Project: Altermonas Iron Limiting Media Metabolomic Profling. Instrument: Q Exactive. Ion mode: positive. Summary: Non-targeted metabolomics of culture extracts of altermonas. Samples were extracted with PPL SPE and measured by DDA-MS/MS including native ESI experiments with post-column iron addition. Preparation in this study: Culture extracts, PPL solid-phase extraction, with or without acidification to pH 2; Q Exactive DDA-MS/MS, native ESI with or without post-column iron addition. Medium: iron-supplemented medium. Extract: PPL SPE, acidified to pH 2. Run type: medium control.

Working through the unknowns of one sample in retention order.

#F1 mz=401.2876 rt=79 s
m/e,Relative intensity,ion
86.097,31,C5H12N+
112.087,4,C5H10N3+
113.071,3,
115.087,6,C5H11N2O+
116.071,6,C5H10NO2+
156.113,7,C7H14N3O+
158.092,5,C6H12N3O2+
175.119,19,C6H15N4O2+
211.144,3,
215.139,3,
228.171,3,
229.155,8,C11H21N2O3+
231.097,4,
253.166,26,C12H21N4O2+
270.192,10,C12H24N5O2+
271.176,19,C12H23N4O3+
288.203,89,C12H26N5O3+
401.287,100,C18H37N6O4+ precursor
Interpretation: Tentatively Ile-Arg-Leu, CCC(C)C(N)C(=O)NC(CCCN=C(N)N)C(=O)NC(CC(C)C)C(=O)O or a related isomer (C18H36N6O4, [M+H]+). Likely class: Polypeptides. Estimated probability 0.52.

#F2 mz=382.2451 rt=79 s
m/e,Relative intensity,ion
83.061,3,
86.097,9,C5H12N+
110.072,90,C5H8N3+
138.066,6,C6H8N3O+
156.077,9,C6H10N3O2+
166.061,39,C7H8N3O2+
178.134,21,C10H16N3+
190.134,5,C11H16N3+
206.129,3,
207.161,3,
223.155,30,C11H19N4O+
234.124,37,C12H16N3O2+
251.150,100,C12H19N4O2+
269.161,50,C12H21N4O3+
347.208,5,C18H27N4O3+
364.234,5,C18H30N5O3+
382.245,21,C18H32N5O4+ precursor
Interpretation: Tentatively CCC(C)C(N)C(=O)NC(Cc1cnc[nH]1)C(=O)NC(CC(C)C)C(=O)O or a related isomer (C18H31N5O4, [M+H]+). Likely class: Polypeptides. Estimated probability 0.52.

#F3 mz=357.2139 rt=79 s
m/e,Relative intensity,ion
84.081,3,
86.097,7,C5H12N+
101.071,3,
116.071,3,
127.087,14,C6H11N2O+
129.066,4,C5H9N2O2+
155.081,13,C7H11N2O2+
183.149,5,C10H19N2O+
187.108,3,
198.124,3,
226.119,8,C10H16N3O3+
229.155,100,C11H21N2O3+
238.119,2,
241.155,3,
244.129,4,C10H18N3O4+
286.176,8,C13H24N3O4+
311.208,4,
357.217,5,C16H29N4O5+ precursor
Interpretation: Tentatively CCC(C)C(NC(=O)C1CCCN1C(=O)CNC(=O)C(C)N)C(=O)O or a related isomer (C16H28N4O5, [M+H]+). Likely class: Polypeptides. Estimated probability 0.52.
Ranked candidates for C16H28N4O5 [M+H]+: CCC(C)C(NC(=O)C1CCCN1C(=O)CNC(=O)C(C)N)C(=O)O, p=34%; CC(C)CC(NC(=O)C1CCCN1C(=O)CNC(=O)C(C)N)C(=O)O (in silico), p=4%; none of these, p=62%

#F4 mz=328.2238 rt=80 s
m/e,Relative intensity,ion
86.097,70,C5H12N+
116.071,100,C5H10NO2+
185.165,75,C10H21N2O+
197.092,2,
213.160,26,C11H21N2O2+
229.155,3,
Interpretation: Tentatively Leu-Val-Pro, CC(C)CC(N)C(=O)NC(C(=O)N1CCCC1C(=O)O)C(C)C or a related isomer (C16H29N3O4, [M+H]+). Estimated probability 0.52.
Ranked candidates for C16H29N3O4 [M+H]+: Ile-Val-Pro, CCC(C)C(N)C(=O)NC(C(=O)N1CCCC1C(=O)O)C(C)C, p=10%; Val-Ile-Pro, CCC(C)C(NC(=O)C(N)C(C)C)C(=O)N1CCCC1C(=O)O, p=8%; Leu-Val-Pro, CC(C)CC(N)C(=O)NC(C(=O)N1CCCC1C(=O)O)C(C)C, p=6%; Val-Leu-Pro, CC(C)CC(NC(=O)C(N)C(C)C)C(=O)N1CCCC1C(=O)O, p=4%; none of these, p=72%

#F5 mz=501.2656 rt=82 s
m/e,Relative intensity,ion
86.061,18,C4H8NO+
86.097,18,C5H12N+
127.087,14,C6H11N2O+
143.082,6,C6H11N2O2+
143.118,8,C7H15N2O+
155.082,45,C7H11N2O2+
159.076,8,C6H11N2O3+
171.076,13,C7H11N2O3+
212.103,29,C9H14N3O3+
216.098,16,C8H14N3O4+
229.154,8,C11H21N2O3+
230.113,3,
260.124,36,C10H18N3O5+
268.165,3,
269.161,6,
313.151,16,C13H21N4O5+
331.161,100,C13H23N4O6+
342.213,5,
Interpretation: C21H37N6O8+; most likely C21H36N6O8 as [M+H]+. No structure assigned. Estimated probability 0.88.

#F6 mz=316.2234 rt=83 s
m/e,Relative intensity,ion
86.097,12,C5H12N+
116.071,7,C5H10NO2+
118.086,3,
171.149,100,C9H19N2O+
173.129,4,C8H17N2O2+
199.144,43,C10H19N2O2+
199.180,4,C11H23N2O+
217.155,11,C10H21N2O3+
Interpretation: Tentatively CC(C)C(N)C(=O)NC(C(=O)NC(C(=O)O)C(C)C)C(C)C or a related isomer (C15H29N3O4, [M+H]+). Estimated probability 0.51.
Ranked candidates for C15H29N3O4 [M+H]+: CC(C)C(N)C(=O)NC(C(=O)NC(C(=O)O)C(C)C)C(C)C, p=44%; none of these, p=56%

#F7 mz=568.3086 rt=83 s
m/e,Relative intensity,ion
115.087,19,C5H11N2O+
116.071,46,C5H10NO2+
127.087,77,C6H11N2O+
141.102,30,C7H13N2O+
155.082,100,C7H11N2O2+
169.097,36,C8H13N2O2+
173.092,74,C7H13N2O3+
208.108,20,C10H14N3O2+
215.139,33,C10H19N2O3+
226.119,89,C10H16N3O3+
244.129,26,C10H18N3O4+
283.140,47,
341.182,57,C15H25N4O5+
354.177,28,C15H24N5O5+
396.224,24,C18H30N5O5+
398.204,72,C17H28N5O6+
453.246,52,C20H33N6O6+
568.310,79,C25H42N7O8+ precursor
Interpretation: C25H42N7O8+; most likely C25H41N7O8 as [M+H]+. No structure assigned. Estimated probability 0.78.

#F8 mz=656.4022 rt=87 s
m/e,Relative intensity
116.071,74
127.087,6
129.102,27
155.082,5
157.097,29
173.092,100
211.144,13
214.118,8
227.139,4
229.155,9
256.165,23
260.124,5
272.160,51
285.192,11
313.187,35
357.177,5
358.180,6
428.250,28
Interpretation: Small ions: 173.092 C7H13N2O3+, 157.097 C7H13N2O2+, 129.102 C6H13N2O+, 127.087 C6H11N2O+, 116.071 C5H10NO2+.

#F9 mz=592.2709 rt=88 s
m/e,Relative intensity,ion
86.061,34,C4H8NO+
115.087,6,C5H11N2O+
120.081,14,C8H10N+
143.082,38,C6H11N2O2+
147.076,11,C5H11N2O3+
171.076,96,C7H11N2O3+
177.102,12,C10H13N2O+
188.103,12,C7H14N3O3+
214.119,14,C9H16N3O3+
229.155,7,C11H21N2O3+
242.114,99,C10H16N3O4+
285.156,19,
313.151,37,
388.183,100,C15H26N5O7+
418.208,12,
446.204,11,C21H28N5O6+
489.246,8,C23H33N6O6+
517.241,9,C24H33N6O7+
Interpretation: C26H38N7O9+; most likely C26H37N7O9 as [M+H]+. No structure assigned. Estimated probability 0.82.
Ranked candidates for C26H37N7O9 [M+H]+: CC(NC(=O)CNC(=O)C1CC(O)CN1C(=O)C(Cc1ccccc1)NC(=O)CN)C(=O)NC(C)C(=O)NCC(=O)O (in silico), p=15%; none of these, p=85%

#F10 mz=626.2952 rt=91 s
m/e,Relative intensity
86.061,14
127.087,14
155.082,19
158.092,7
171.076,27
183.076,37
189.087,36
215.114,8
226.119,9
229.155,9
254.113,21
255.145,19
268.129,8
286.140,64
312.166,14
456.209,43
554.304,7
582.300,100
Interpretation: Small ions: 171.076 C7H11N2O3+, 158.092 C6H12N3O2+, 155.082 C7H11N2O2+, 127.087 C6H11N2O+, 86.061 C4H8NO+.

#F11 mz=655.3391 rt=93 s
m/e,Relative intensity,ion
86.061,19,C4H8NO+
86.097,10,C5H12N+
127.087,29,C6H11N2O+
143.082,5,C6H11N2O2+
143.118,16,C7H15N2O+
155.081,29,C7H11N2O2+
171.076,20,C7H11N2O3+
171.113,7,C8H15N2O2+
172.108,8,C7H14N3O2+
226.119,5,C10H16N3O3+
260.124,58,C10H18N3O5+
268.129,6,C12H18N3O4+
283.140,9,
357.177,100,
368.230,10,
414.198,24,C17H28N5O7+
485.235,20,C20H33N6O8+
655.342,19,C28H47N8O10+ precursor
Interpretation: Tentative composition C28H47N8O10+. Estimated probability 0.58.

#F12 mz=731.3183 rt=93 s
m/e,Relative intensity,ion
84.045,17,C4H6NO+
86.061,22,C4H8NO+
102.055,29,C4H8NO2+
116.071,17,C5H10NO2+
118.087,20,C5H12NO2+
127.087,73,C6H11N2O+
155.082,83,C7H11N2O2+
171.076,25,C7H11N2O3+
187.071,37,C7H11N2O4+
187.108,25,C8H15N2O3+
199.108,61,C9H15N2O3+
227.103,100,C10H15N2O4+
266.113,20,C12H16N3O4+
284.124,75,C12H18N3O5+
383.193,17,
401.203,77,
458.224,48,
731.321,64,C29H47N8O14+ precursor
Interpretation: C29H47N8O14+; most likely C29H46N8O14 as [M+H]+. No structure assigned. Estimated probability 0.83.
Ranked candidates for C29H46N8O14 [M+H]+: CC(C)C(NC(=O)CNC(=O)C(CCC(=O)O)NC(=O)C1CCCN1C(=O)CNC(=O)C(CCC(=O)O)NC(=O)C(CO)NC(=O)CN)C(=O)O (in silico), p=17%; none of these, p=83%

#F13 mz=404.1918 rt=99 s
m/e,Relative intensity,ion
84.045,7,C4H6NO+
86.097,3,C5H12N+
110.072,3,C5H8N3+
136.076,8,C8H10NO+
137.071,5,C7H9N2O+
153.102,4,C8H13N2O+
178.098,4,C9H12N3O+
181.097,5,C9H13N2O2+
193.134,24,C11H17N2O+
202.086,4,C12H12NO2+
221.128,53,C12H17N2O2+
249.123,12,C13H17N2O3+
275.103,3,C14H15N2O4+
299.139,3,C17H19N2O3+
344.160,7,C18H22N3O4+
345.144,22,C18H21N2O5+
358.185,4,
404.193,100,C19H26N5O5+ precursor
Interpretation: C19H26N5O5+; most likely C19H25N5O5 as [M+H]+. No structure assigned. Estimated probability 0.84.

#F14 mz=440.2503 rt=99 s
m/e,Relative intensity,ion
86.097,32,C5H12N+
116.071,24,C5H10NO2+
127.087,77,C6H11N2O+
155.081,100,C7H11N2O2+
173.092,45,C7H13N2O3+
183.149,15,C10H19N2O+
211.144,2,
212.103,8,C9H14N3O3+
222.160,4,
240.171,16,C12H22N3O2+
250.155,14,C13H20N3O2+
268.165,24,C13H22N3O3+
286.176,3,
297.192,13,C14H25N4O3+
325.187,25,C15H25N4O4+
383.229,2,
440.251,27,C20H34N5O6+ precursor
Interpretation: Tentatively CC(C)CC(NC(=O)C1CCCN1C(=O)CN)C(=O)NCC(=O)N1CCCC1C(=O)O or a related isomer (C20H33N5O6, [M+H]+). Estimated probability 0.56.
Ranked candidates for C20H33N5O6 [M+H]+: CC(C)CC(NC(=O)C1CCCN1C(=O)CN)C(=O)NCC(=O)N1CCCC1C(=O)O, p=56%; CCC(C)C(NC(=O)C1CCCN1C(=O)CN)C(=O)NCC(=O)N1CCCC1C(=O)O, p=14%; none of these, p=30%

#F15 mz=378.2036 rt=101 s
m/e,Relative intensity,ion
86.061,17,C4H8NO+
86.097,31,C5H12N+
116.071,44,C5H10NO2+
127.087,8,C6H11N2O+
136.076,100,C8H10NO+
143.118,28,C7H15N2O+
155.118,10,C8H15N2O+
169.134,54,C9H17N2O+
171.076,12,C7H11N2O3+
197.129,29,C10H17N2O2+
219.116,20,
233.129,100,C13H17N2O2+
235.144,30,C13H19N2O2+
261.124,42,C14H17N2O3+
263.139,8,C14H19N2O3+
279.134,62,C14H19N2O4+
281.149,29,C14H21N2O4+
378.203,35,C19H28N3O5+ precursor
Interpretation: C19H28N3O5+; most likely C19H27N3O5 as [M+H]+. No structure assigned. This scan alone may not settle the call. Estimated probability 0.74.
Ranked candidates for C19H27N3O5 [M+H]+: Val-Tyr-Pro, CC(C)C(N)C(=O)NC(Cc1ccc(O)cc1)C(=O)N1CCCC1C(=O)O, p=20%; Tyr-Val-Pro, CC(C)C(NC(=O)C(N)Cc1ccc(O)cc1)C(=O)N1CCCC1C(=O)O, p=14%; none of these, p=66%

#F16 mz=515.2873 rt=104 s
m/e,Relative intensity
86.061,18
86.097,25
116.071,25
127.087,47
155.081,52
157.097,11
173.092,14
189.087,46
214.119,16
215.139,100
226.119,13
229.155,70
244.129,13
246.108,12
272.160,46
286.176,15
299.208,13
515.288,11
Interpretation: Ranked ion formulas (unconfirmed): C27H39N4O6+ 0.43. Small ions: 173.092 C7H13N2O3+, 157.097 C7H13N2O2+, 155.081 C7H11N2O2+, 127.087 C6H11N2O+, 116.071 C5H10NO2+, 86.097 C5H12N+, 86.061 C4H8NO+.

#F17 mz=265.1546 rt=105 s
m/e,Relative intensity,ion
120.081,100,C8H10N+
166.086,57,C9H12NO2+
178.086,2,
207.065,2,
219.149,5,C13H19N2O+
265.155,21,C14H21N2O3+ precursor
Interpretation: Tentatively 2-(5-aminopentanoylamino)-3-phenylpropanoic acid, NCCCCC(=O)NC(Cc1ccccc1)C(=O)O or a related isomer (C14H20N2O3, [M+H]+). Estimated probability 0.51.
Ranked candidates for C14H20N2O3 [M+H]+: 2-(5-aminopentanoylamino)-3-phenylpropanoic acid, NCCCCC(=O)NC(Cc1ccccc1)C(=O)O, p=17%; 2-(4-aminopentanoylamino)-3-phenylpropanoic acid, CC(N)CCC(=O)NC(Cc1ccccc1)C(=O)O, p=11%; 2-[(4-amino-2-methylbutanoyl)amino]-3-phenylpropanoic acid, CC(CCN)C(=O)NC(Cc1ccccc1)C(=O)O, p=4%; none of these, p=68%

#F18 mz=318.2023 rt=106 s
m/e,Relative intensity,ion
86.097,15,C5H12N+
87.056,10,C3H7N2O+
114.092,9,C6H12NO+
132.102,5,C6H14NO2+
159.113,100,C7H15N2O2+
173.129,29,C8H17N2O2+
187.108,23,C8H15N2O3+
201.123,6,C9H17N2O3+
Interpretation: C14H28N3O5+; most likely C14H27N3O5 as [M+H]+. No structure assigned. Likely class: Carboxylic acids and derivatives. Estimated probability 0.98.
Ranked candidates for C14H27N3O5 [M+H]+: Ser-Val-Leu, CC(C)CC(NC(=O)C(NC(=O)C(N)CO)C(C)C)C(=O)O, p=25%; Ser-Val-Ile, CCC(C)C(NC(=O)C(NC(=O)C(N)CO)C(C)C)C(=O)O, p=12%; none of these, p=63%

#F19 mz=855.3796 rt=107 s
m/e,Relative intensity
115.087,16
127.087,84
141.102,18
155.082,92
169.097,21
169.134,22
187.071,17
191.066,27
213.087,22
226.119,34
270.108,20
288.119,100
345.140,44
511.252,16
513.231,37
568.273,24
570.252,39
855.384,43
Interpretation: Small ions: 169.134 C9H17N2O+, 169.097 C8H13N2O2+, 155.082 C7H11N2O2+, 141.102 C7H13N2O+, 127.087 C6H11N2O+, 115.087 C5H11N2O+.

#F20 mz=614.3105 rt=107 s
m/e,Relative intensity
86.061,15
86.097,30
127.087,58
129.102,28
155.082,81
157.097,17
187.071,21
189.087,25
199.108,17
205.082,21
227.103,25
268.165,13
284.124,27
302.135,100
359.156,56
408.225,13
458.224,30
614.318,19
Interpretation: Small ions: 157.097 C7H13N2O2+, 155.082 C7H11N2O2+, 129.102 C6H13N2O+, 127.087 C6H11N2O+, 86.097 C5H12N+, 86.061 C4H8NO+.

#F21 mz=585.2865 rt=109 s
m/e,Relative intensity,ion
86.061,14,C4H8NO+
86.097,5,C5H12N+
127.087,9,C6H11N2O+
141.066,3,
143.082,9,C6H11N2O2+
155.081,13,C7H11N2O2+
159.076,3,
171.076,23,C7H11N2O3+
183.149,3,
187.071,3,
229.155,100,C11H21N2O3+
268.129,6,C12H18N3O4+
286.140,4,C12H20N3O5+
286.176,12,C13H24N3O4+
353.218,4,
381.213,2,
399.224,90,
415.199,3,
Interpretation: C25H41N6O10+; most likely C25H40N6O10 as [M+H]+. No structure assigned. Estimated probability 0.76.

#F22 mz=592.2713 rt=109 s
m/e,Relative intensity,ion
86.061,39,C4H8NO+
86.097,18,C5H12N+
115.087,6,C5H11N2O+
120.081,15,C8H10N+
143.082,38,C6H11N2O2+
147.076,12,C5H11N2O3+
171.076,96,C7H11N2O3+
177.102,11,C10H13N2O+
188.103,14,C7H14N3O3+
214.119,12,C9H16N3O3+
242.114,98,C10H16N3O4+
285.156,19,
313.150,36,
388.183,100,C15H26N5O7+
418.208,12,
446.203,11,C21H28N5O6+
489.246,8,C23H33N6O6+
517.240,10,C24H33N6O7+
Interpretation: C26H38N7O9+; most likely C26H37N7O9 as [M+H]+. No structure assigned. Estimated probability 0.82.
Ranked candidates for C26H37N7O9 [M+H]+: CC(NC(=O)CNC(=O)C1CC(O)CN1C(=O)C(Cc1ccccc1)NC(=O)CN)C(=O)NC(C)C(=O)NCC(=O)O (in silico), p=15%; none of these, p=85%

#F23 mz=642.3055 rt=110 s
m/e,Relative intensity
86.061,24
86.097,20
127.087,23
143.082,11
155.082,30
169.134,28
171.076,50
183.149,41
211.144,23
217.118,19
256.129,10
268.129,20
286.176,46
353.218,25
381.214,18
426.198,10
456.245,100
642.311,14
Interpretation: Ranked ion formulas (unconfirmed): C22H44N9O13+ 0.15. Small ions: 171.076 C7H11N2O3+, 169.134 C9H17N2O+, 155.082 C7H11N2O2+, 143.082 C6H11N2O2+, 127.087 C6H11N2O+, 86.097 C5H12N+, 86.061 C4H8NO+.

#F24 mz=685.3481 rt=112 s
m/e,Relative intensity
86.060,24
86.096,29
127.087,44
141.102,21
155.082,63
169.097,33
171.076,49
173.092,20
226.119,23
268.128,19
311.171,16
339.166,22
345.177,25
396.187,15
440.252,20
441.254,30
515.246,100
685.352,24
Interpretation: Small ions: 173.092 C7H13N2O3+, 171.076 C7H11N2O3+, 169.097 C8H13N2O2+, 155.082 C7H11N2O2+, 141.102 C7H13N2O+, 127.087 C6H11N2O+, 86.096 C5H12N+, 86.060 C4H8NO+.

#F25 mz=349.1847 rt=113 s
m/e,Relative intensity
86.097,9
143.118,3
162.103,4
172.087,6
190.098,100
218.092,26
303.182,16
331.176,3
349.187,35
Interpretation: Small ions: 86.097 C5H12N+.
